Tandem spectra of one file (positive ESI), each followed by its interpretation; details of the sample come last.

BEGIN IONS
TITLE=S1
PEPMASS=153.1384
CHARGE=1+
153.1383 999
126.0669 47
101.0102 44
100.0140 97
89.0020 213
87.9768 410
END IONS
Tentative composition C9H17N2+. RT = 698 s

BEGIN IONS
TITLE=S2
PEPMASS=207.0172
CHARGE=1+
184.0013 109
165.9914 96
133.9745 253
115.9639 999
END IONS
Likely inorganic or metal-containing ion. (p = 0.80). RT = 695 s

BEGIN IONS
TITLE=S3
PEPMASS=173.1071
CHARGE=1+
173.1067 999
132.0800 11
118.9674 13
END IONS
Tentative composition C11H13N2+. This scan alone may not settle the call. RT = 698 s

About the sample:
Species: Rattus
MS platform: Q Exactive
Preparation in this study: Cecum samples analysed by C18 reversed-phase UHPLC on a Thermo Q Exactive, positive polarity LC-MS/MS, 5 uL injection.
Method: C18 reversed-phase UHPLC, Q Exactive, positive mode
Material: cecum
Project: SEED - Rat Cecum
